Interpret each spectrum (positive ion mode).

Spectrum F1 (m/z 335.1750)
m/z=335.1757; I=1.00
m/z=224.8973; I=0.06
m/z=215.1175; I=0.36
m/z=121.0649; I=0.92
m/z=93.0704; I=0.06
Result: C21H23N2O2+; most likely C21H22N2O2 as [M+H]+. No structure assigned. It comes off at 2.8 min.
Annotated peaks: 93.0704 C7H9+ | 121.0649 C8H9O+ | 215.1175 C13H15N2O+ | 335.1757 C21H23N2O2+ precursor
Possible structures for C21H22N2O2 [M+H]+ (probability): Cc1ccc(O)c(CN(Cc2cc(C)ccc2O)c2ccccn2)c1: 14% | not listed: 86%

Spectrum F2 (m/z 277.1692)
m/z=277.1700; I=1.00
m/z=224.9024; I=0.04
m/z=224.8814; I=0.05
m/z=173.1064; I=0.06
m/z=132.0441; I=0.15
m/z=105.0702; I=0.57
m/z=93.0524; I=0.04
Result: Tentative composition C19H21N2+. A better scan would help confirm this. It comes off at 3.9 min.
Annotated peaks: 105.0702 C8H9+ | 277.1700 C19H21N2+ precursor

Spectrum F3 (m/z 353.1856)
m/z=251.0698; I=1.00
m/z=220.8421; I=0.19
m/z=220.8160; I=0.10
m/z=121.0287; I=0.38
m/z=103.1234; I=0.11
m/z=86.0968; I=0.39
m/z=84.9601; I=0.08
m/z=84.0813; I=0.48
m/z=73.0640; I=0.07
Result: Tentative composition C21H25N2O3+. It comes off at 3.1 min.
Annotated peaks: 73.0640 C4H9O+ | 84.0813 C5H10N+ | 86.0968 C5H12N+ | 103.1234 C5H15N2+ | 121.0287 C7H5O2+ | 251.0698 C16H11O3+

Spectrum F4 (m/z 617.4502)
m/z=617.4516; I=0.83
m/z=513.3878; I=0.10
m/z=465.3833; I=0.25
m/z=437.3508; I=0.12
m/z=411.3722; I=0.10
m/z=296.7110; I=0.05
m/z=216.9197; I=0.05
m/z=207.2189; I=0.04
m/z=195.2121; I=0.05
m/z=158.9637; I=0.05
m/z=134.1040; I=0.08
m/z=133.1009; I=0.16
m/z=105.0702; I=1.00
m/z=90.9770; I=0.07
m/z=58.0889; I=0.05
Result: Low-mass fragments fit 133.1009 C10H13+, 105.0702 C8H9+. It comes off at 6.8 min.

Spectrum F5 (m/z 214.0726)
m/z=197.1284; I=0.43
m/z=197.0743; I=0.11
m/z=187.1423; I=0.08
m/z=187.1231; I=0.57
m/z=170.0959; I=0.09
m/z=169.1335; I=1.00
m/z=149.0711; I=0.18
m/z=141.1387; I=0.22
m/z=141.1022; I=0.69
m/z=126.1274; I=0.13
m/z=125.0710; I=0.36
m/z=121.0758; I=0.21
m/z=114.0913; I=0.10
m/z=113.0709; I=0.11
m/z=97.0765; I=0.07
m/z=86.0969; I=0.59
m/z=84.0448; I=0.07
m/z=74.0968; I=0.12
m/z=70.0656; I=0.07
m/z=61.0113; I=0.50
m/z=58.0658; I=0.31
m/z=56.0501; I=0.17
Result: Tentative composition C9H13N2O2S+. The selected precursor is its M+1 isotope peak. It comes off at 1.3 min.

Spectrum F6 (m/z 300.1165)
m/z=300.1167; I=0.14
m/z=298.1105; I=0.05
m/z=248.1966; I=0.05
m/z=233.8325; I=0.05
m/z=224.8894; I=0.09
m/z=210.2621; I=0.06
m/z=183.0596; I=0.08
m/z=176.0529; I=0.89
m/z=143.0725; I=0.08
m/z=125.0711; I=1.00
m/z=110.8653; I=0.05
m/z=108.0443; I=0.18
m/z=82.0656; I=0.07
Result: Tentative composition C16H18N3OS+. It comes off at 4.0 min.
Annotated peaks: 82.0656 C5H8N+ | 108.0443 C6H6NO+ | 125.0711 C6H9N2O+ | 176.0529 C10H10NS+ | 183.0596 C8H11N2OS+

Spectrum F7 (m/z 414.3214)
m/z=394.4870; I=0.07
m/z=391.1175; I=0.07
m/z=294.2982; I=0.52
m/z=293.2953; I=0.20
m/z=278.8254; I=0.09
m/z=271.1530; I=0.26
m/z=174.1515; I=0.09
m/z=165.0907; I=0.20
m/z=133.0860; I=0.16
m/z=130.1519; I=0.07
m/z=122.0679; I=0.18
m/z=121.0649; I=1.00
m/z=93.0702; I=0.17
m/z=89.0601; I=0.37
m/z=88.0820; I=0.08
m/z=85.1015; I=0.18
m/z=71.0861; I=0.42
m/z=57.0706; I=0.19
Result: [M+NH4]+ of C23H40O5; a weak lead is nonoxynol 4, CCCCCCCCCc1ccc(OCCOCCOCCOCCO)cc1 or something close to it. It comes off at 5.9 min.
Annotated peaks: 57.0706 C4H9+ | 71.0861 C5H11+ | 85.1015 C6H13+ | 93.0702 C7H9+ | 121.0649 C8H9O+ | 165.0907 C10H13O2+
Possible structures for C23H40O5 [M+NH4]+ (probability): CCCCCCC(C)(C)c1ccc(OCCOCCOCCOCCO)cc1: 30% | nonoxynol 4, CCCCCCCCCc1ccc(OCCOCCOCCOCCO)cc1: 15% | not listed: 55%

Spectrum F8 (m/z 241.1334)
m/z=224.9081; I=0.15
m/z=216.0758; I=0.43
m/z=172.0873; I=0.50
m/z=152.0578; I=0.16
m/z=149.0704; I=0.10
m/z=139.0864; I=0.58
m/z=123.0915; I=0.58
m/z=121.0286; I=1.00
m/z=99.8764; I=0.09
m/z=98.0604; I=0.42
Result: Tentative composition C15H17N2O+. It comes off at 3.1 min.

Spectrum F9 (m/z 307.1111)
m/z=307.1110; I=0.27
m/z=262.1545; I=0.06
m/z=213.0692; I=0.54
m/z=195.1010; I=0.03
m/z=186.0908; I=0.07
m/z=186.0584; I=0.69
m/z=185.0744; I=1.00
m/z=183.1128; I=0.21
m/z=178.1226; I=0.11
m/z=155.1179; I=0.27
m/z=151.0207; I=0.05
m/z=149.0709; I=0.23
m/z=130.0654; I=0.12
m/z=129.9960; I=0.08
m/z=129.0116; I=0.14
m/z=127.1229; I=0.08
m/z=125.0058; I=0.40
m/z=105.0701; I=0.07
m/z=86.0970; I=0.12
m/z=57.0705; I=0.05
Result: Tentative formulas, best first: C15H19N2O3S+, score 0.76. Top candidate: [M+H]+ of C15H18N2O3S. Under C15H19N2O3S+: fragment formulas: 213.0692 C9H13N2O2S+, 186.0908 C12H12NO+, 186.0584 C8H12NO2S+, 185.0744 C8H13N2OS+, 183.1128 C9H15N2O2+, 178.1226 C11H16NO+, 155.1179 C8H15N2O+, 151.0207 C8H7OS+, 149.0709 C8H9N2O+, 130.0654 C9H8N+, 129.9960 C4H4NO2S+, 129.0116 C4H5N2OS+, 127.1229 C7H15N2+, 125.0058 C6H5OS+, 105.0701 C8H9+, 86.0970 C5H12N+, 57.0705 C4H9+. It comes off at 3.6 min.

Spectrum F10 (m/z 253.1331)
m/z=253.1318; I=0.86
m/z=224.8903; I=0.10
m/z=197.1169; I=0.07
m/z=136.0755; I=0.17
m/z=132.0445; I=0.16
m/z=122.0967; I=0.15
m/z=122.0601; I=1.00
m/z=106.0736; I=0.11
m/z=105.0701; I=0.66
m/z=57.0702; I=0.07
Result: Tentative formulas, best first: C16H17N2O+, score 0.77. Top candidate: [M+H]+ of C16H16N2O. Under C16H17N2O+: fragments: 136.0755 C8H10NO+, 132.0445 C8H6NO+, 122.0967 C8H12N+, 122.0601 C7H8NO+, 105.0701 C8H9+, 57.0702 C4H9+. It comes off at 2.9 min.

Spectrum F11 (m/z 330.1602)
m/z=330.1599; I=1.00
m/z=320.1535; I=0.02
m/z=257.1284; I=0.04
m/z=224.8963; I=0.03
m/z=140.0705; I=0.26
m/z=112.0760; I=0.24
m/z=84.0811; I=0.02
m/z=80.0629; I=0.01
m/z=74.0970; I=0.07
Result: Low-mass fragments fit 112.0760 C6H10NO+, 84.0811 C5H10N+, 74.0970 C4H12N+. Tentative formulas, best first: C18H21FN3O2+, score 0.15. It comes off at 3.3 min.

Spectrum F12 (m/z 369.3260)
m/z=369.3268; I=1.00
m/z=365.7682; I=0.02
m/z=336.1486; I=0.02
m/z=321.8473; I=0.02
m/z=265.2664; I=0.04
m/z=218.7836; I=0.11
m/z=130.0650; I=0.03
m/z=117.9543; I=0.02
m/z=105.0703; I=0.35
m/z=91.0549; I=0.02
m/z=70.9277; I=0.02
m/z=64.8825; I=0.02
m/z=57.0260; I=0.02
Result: Low-mass fragments fit 130.0650 C9H8N+, 105.0703 C8H9+. It comes off at 5.9 min.

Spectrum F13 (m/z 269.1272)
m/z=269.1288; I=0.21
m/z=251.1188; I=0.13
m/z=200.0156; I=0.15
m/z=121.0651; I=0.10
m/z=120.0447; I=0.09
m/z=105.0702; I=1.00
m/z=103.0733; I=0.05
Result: C16H17N2O2+; most likely C16H16N2O2 as [M+H]+. No structure assigned. It comes off at 3.0 min.
Annotated peaks: 105.0702 C8H9+ | 120.0447 C7H6NO+ | 121.0651 C8H9O+ | 251.1188 C16H15N2O+ loss of H2O | 269.1288 C16H17N2O2+ precursor

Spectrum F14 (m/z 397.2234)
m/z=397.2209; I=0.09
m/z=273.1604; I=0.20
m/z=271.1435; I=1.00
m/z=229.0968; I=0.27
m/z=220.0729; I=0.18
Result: C22H29N4O3+; most likely C22H28N4O3 as [M+H]+. No structure assigned. It comes off at 3.5 min.
Annotated peaks: 229.0968 C13H13N2O2+ | 271.1435 C16H19N2O2+ | 273.1604 C16H21N2O2+ | 397.2209 C22H29N4O3+ precursor

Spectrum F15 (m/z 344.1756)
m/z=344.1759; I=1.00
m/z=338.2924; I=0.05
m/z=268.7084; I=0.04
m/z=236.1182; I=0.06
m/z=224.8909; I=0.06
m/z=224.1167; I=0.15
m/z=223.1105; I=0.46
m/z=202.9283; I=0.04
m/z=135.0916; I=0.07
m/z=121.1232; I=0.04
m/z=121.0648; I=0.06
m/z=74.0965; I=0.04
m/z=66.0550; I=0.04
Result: Low-mass fragments fit 135.0916 C8H11N2+, 121.0648 C8H9O+, 74.0965 C4H12N+. It comes off at 3.8 min.

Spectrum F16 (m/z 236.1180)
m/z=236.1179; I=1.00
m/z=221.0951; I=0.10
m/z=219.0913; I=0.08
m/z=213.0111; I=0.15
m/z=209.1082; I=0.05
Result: Tentative composition C15H14N3+. It comes off at 5.1 min.
Annotated peaks: 209.1082 C14H13N2+ loss of HCN | 219.0913 C15H11N2+ loss of NH3 | 221.0951 C14H11N3+• | 236.1179 C15H14N3+ precursor

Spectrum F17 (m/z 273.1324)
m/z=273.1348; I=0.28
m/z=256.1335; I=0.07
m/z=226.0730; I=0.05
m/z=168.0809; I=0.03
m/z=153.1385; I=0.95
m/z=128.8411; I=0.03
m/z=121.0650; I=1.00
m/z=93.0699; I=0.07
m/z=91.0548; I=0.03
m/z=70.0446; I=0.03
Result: Low-mass fragments fit 153.1385 C9H17N2+, 121.0650 C8H9O+, 93.0699 C7H9+. It comes off at 3.0 min.

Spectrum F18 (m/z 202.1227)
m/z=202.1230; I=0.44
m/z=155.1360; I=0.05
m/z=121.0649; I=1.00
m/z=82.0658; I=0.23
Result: C13H16NO+; most likely C13H15NO as [M+H]+. No structure assigned. It comes off at 4.7 min.
Annotated peaks: 82.0658 C5H8N+ | 121.0649 C8H9O+ loss of C5H7N | 202.1230 C13H16NO+ precursor

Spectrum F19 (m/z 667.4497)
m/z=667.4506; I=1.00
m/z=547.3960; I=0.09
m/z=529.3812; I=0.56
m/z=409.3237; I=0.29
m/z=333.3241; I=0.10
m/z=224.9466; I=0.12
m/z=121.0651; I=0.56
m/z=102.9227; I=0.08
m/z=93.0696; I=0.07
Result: Low-mass fragments fit 121.0651 C8H9O+, 93.0696 C7H9+. It comes off at 6.1 min.

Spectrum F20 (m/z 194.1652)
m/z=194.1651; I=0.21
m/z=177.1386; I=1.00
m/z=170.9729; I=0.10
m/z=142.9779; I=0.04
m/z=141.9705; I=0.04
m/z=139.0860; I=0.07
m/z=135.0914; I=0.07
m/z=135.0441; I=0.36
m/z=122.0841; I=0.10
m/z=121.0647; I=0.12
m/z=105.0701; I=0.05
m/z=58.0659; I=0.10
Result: Tentative composition C11H20N3+. This spectrum alone may not be enough to confirm it. It comes off at 1.5 min.
Annotated peaks: 58.0659 C3H8N+ | 105.0701 C8H9+ loss of C3H11N3 | 135.0914 C8H11N2+ loss of C3H9N | 177.1386 C11H17N2+ loss of NH3 | 194.1651 C11H20N3+ precursor

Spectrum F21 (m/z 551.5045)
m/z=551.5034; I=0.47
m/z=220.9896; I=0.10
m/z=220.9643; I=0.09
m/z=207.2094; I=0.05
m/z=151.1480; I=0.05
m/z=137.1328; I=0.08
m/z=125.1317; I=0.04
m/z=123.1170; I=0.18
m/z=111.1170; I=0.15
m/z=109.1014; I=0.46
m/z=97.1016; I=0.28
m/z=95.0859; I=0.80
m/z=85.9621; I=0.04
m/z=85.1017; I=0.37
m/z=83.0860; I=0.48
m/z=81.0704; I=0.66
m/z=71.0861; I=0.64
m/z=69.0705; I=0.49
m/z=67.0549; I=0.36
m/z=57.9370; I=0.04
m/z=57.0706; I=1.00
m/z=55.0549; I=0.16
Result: Tentative composition C35H67O4+. It comes off at 8.1 min.
Annotated peaks: 55.0549 C4H7+ | 57.0706 C4H9+ | 67.0549 C5H7+ | 69.0705 C5H9+ | 71.0861 C5H11+ | 81.0704 C6H9+ | 83.0860 C6H11+ | 85.1017 C6H13+ | 95.0859 C7H11+ | 97.1016 C7H13+ | 109.1014 C8H13+ | 111.1170 C8H15+ | 123.1170 C9H15+ | 125.1317 C9H17+ | 137.1328 C10H17+ | 151.1480 C11H19+ | 551.5034 C35H67O4+ precursor

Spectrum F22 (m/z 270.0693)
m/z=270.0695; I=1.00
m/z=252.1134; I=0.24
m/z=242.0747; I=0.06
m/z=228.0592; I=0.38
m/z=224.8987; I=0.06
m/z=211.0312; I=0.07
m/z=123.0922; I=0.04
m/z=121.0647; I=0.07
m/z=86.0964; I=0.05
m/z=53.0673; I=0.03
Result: Mass differences fit CO to 242.0747, C2H2O to 228.0592. It comes off at 2.7 min.

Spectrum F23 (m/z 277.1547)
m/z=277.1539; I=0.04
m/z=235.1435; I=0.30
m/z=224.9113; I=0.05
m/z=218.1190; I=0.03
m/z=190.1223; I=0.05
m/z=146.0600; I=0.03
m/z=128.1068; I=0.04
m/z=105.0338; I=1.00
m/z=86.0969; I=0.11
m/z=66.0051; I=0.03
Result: Tentative composition C15H21N2O3+. It comes off at 3.1 min.
Annotated peaks: 86.0969 C5H12N+ | 105.0338 C7H5O+ | 190.1223 C12H16NO+ loss of C3H5NO2 | 235.1435 C13H19N2O2+ loss of C2H2O | 277.1539 C15H21N2O3+ precursor

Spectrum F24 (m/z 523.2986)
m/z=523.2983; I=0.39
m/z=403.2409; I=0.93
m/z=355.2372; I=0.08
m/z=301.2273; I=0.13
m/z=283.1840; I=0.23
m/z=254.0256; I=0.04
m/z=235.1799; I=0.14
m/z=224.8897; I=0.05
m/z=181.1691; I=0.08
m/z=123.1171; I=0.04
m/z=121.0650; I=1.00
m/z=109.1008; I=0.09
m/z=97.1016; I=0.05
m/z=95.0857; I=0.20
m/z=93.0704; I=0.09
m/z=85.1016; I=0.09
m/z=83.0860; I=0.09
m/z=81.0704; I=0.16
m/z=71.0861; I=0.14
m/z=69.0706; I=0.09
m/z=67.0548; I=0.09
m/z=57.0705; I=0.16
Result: Low-mass fragments fit 121.0650 C8H9O+, 109.1008 C8H13+, 95.0857 C7H11+, 93.0704 C7H9+, 85.1016 C6H13+, 83.0860 C6H11+, 81.0704 C6H9+, 71.0861 C5H11+, 67.0548 C5H7+. Tentative formulas, best first: C31H43N2O3S+, score 0.17. It comes off at 5.2 min.

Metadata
Species: Escherichia coli
MS platform: Q Exactive HF
Preparation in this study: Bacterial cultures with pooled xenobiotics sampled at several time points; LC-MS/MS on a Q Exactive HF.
Run details: method: Q Exactive HF; time: time point 9
Project: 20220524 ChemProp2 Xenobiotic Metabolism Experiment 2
